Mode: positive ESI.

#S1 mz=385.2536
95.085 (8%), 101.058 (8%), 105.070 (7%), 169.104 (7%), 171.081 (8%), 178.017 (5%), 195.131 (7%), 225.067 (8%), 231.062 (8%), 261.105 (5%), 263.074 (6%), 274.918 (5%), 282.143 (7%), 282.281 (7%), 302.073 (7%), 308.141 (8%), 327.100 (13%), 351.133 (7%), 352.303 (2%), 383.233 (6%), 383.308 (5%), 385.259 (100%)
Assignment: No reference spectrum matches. No formula scored well. Low-mass fragments fit 105.070 C8H9+, 95.085 C7H11+. Elutes at 5.9 min.

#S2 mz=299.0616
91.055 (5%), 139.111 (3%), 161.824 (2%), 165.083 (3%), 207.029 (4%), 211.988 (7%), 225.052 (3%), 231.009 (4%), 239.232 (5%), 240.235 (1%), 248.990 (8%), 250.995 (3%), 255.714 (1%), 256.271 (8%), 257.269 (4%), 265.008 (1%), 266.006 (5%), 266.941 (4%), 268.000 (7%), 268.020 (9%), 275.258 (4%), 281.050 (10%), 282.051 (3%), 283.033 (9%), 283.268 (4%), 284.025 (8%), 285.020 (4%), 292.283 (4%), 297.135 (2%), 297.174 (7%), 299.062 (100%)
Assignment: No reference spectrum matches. No formula scored well. Mass differences fit H2O to 281.050, CH5N to 268.020. Low-mass fragments fit 91.055 C7H7+. Possible markers: 91.055 (benzyl or tropylium). Elutes at 7.1 min.

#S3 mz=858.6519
101.059 (10%) (C5H9O2+), 125.132 (9%) (C9H17+), 133.085 (14%) (C6H13O3+), 140.899 (6%), 177.112 (25%) (C8H17O4+), 183.105 (9%) (C13H13N+•), 197.118 (6%) (C11H17O3+), 203.171 (8%), 215.144 (8%) (C15H19O+), 233.164 (7%), 283.174 (8%) (C12H27O7+), 309.103 (12%), 312.298 (8%), 345.207 (9%) (C21H29O4+), 359.174 (8%) (C20H25NO5+•), 360.031 (6%), 365.220 (10%) (C20H31NO5+•), 415.162 (7%), 416.230 (7%) (C20H34NO8+), 429.196 (6%) (C17H33O12+), 433.215 (8%), 468.410 (7%), 485.282 (6%), 495.378 (11%), 496.198 (8%), 497.241 (10%), 505.321 (6%), 521.331 (8%), 591.291 (7%), 669.471 (7%), 735.481 (6%), 789.526 (6%), 807.522 (6%), 842.638 (9%), 844.606 (6%), 858.648 (100%) (C44H92NO14+ (precursor))
Assignment: Ion formula probably C44H92NO14+. Another ion of the same compound would help confirm this. (p = 0.57). Elutes at 7.8 min.

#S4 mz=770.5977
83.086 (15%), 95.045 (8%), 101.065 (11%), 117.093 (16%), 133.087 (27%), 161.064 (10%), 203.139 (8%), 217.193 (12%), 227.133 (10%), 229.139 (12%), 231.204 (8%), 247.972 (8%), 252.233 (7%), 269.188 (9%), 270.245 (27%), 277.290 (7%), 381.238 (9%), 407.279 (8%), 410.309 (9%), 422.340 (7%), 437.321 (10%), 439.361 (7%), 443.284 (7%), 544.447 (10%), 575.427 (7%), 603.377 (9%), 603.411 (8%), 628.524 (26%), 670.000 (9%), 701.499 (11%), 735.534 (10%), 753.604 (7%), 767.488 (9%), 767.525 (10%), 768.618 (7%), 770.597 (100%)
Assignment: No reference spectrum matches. No formula scored well. Low-mass fragments fit 83.086 C6H11+. Elutes at 7.8 min.

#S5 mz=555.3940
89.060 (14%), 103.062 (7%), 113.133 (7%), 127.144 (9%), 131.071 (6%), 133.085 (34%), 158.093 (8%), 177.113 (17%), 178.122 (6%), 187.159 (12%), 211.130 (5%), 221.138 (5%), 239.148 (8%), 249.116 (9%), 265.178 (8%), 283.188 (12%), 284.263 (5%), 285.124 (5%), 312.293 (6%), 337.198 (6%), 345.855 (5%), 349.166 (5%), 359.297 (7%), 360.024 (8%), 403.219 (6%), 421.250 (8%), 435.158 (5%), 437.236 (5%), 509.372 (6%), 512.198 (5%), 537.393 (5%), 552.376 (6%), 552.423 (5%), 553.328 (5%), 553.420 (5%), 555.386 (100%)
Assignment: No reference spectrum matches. No formula scored well. Low-mass fragments fit 113.133 C8H17+, 89.060 C4H9O2+. Possible markers: 89.060 (polyethylene glycol unit). Elutes at 7.9 min.

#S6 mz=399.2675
175.015 (100%) (C6H8O4P+), 176.016 (9%), 193.024 (7%), 397.331 (30%)
Assignment: Ion formula probably C22H40O4P+. (p = 0.67). Elutes at 7.9 min.
Possible structures for C22H39O4P [M+H]+ (probability): bis(2-ethylhexyl) phenyl phosphate, CCCCC(CC)COP(=O)(OCC(CC)CCCC)Oc1ccccc1, p=15%; bis(6-methylheptyl) phenyl phosphate, CC(C)CCCCCOP(=O)(OCCCCCC(C)C)Oc1ccccc1, p=10%; dioctyl phenyl phosphate, CCCCCCCCOP(=O)(OCCCCCCCC)Oc1ccccc1, p=6%; other, p=69%

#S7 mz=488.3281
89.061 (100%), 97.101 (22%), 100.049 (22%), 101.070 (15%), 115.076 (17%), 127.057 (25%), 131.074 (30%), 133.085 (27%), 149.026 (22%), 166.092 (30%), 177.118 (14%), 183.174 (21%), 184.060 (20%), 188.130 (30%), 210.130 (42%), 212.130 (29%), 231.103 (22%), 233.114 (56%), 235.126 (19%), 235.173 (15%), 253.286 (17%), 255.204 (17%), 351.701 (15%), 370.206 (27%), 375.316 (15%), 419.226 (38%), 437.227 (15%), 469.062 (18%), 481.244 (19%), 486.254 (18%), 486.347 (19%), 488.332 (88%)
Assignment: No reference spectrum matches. No formula scored well. Low-mass fragments fit 115.076 C6H11O2+, 101.070 C4H9N2O+, 97.101 C7H13+, 89.061 C4H9O2+. Possible markers: 89.061 (polyethylene glycol unit). Elutes at 8.2 min.

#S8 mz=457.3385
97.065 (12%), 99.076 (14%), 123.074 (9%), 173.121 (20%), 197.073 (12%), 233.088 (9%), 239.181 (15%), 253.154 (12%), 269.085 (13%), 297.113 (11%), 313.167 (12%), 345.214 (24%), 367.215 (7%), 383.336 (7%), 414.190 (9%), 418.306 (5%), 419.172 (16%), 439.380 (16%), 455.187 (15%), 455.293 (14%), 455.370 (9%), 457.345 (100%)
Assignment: Ion formula probably C24H51NaO4P+. Another ion of the same compound would help confirm this. Elutes at 8.7 min.

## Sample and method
Source: Homo sapiens
Acquired on: maXis
Preparation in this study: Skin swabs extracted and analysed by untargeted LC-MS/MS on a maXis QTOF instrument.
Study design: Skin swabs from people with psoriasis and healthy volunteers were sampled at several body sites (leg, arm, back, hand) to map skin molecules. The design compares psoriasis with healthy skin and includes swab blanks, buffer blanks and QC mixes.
Clinical group: psoriasis
Material: skin swab
Dataset: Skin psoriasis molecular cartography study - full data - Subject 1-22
